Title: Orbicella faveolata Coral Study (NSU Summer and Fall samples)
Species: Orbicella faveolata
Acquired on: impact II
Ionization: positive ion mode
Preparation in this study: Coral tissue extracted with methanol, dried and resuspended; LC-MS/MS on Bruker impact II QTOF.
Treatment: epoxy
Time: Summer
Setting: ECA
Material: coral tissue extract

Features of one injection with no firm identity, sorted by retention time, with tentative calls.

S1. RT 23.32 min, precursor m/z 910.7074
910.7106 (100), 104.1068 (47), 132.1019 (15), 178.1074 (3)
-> Best ion formula, uncertain: C56H96NO8+.
Assigned peaks: 910.7106 = C56H96NO8+ precursor | 178.1074 = C7H16NO4+ | 132.1019 = C6H14NO2+ | 104.1068 = C5H14NO+

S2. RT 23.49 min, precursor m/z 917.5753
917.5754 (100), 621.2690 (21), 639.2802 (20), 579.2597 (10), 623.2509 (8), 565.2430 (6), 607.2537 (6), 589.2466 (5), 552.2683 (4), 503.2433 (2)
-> Best ion formula, uncertain: C56H77N4O7+. (p = 0.56).
Ranked candidates for C56H76N4O7 [M+H]+: 11% C=Cc1c(C)c2cc3nc(c4c5nc(cc6[nH]c(cc1[nH]2)c(C)c6CC)C(C)=C5C(=O)OC4(OC)C(=O)OC)C(CCC(=O)OCC=C(C)CCCC(C)CCCC(C)CCCC(C)C)C3C | 5% C=Cc1c2[nH]c(c1C)C=C1N=C(C(=C(O)C(=O)OC)C3=NC(=CC4=NC(=C2)C(C)=C4CC)C(C)=C3C(=O)OC)C(CCC(=O)OCC=C(C)CCCC(C)CCCC(C)CCCC(C)C)C1C | 84% something else
Assigned peaks: 917.5754 = C56H77N4O7+ precursor | 639.2802 = C36H39N4O7+ | 623.2509 = C35H35N4O7+ | 621.2690 = C36H37N4O6+ | 607.2537 = C35H35N4O6+ | 579.2597 = C34H35N4O5+ | 565.2430 = C33H33N4O5+ | 552.2683 = C30H38N3O7+

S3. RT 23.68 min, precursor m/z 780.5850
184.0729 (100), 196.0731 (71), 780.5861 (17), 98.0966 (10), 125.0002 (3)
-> Best ion formula, uncertain: C45H83NO7P+. (p = 0.89).
Assigned peaks: 780.5861 = C45H83NO7P+ precursor | 196.0731 = C6H15NO4P+ | 184.0729 = C5H15NO4P+ | 98.0966 = C6H12N+

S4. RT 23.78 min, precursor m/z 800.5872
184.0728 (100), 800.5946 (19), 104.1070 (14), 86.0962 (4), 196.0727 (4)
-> Best ion formula, uncertain: C43H83N3O8P+. Another ion of the same compound would help confirm this. (p = 0.69).
Assigned peaks: 800.5946 = C43H83N3O8P+ precursor | 184.0728 = C5H15NO4P+ | 104.1070 = C5H14NO+ | 86.0962 = C5H12N+

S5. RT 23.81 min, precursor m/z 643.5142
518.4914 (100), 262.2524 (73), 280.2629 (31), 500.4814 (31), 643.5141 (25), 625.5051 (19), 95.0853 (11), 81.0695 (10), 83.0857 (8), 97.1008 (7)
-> Ion C36H72N2O5P+, likely [M+H]+ of C36H71N2O5P; structure open. (p = 0.73).
Ranked candidates for C36H71N2O5P [M+H]+: 35% CCCCCCCCCC=CCCC=CC(O)C(COP(=O)(O)CCN)NC(=O)CCCCCCCCCCCCCCC | 65% something else
Assigned peaks: 643.5141 = C36H72N2O5P+ precursor | 625.5051 = C36H70N2O4P+ (loss of H2O) | 518.4914 = C34H64NO2+ | 500.4814 = C34H62NO+ | 280.2629 = C18H34NO+ | 262.2524 = C18H32N+ | 97.1008 = C7H13+ | 95.0853 = C7H11+ | 83.0857 = C6H11+ | 81.0695 = C6H9+
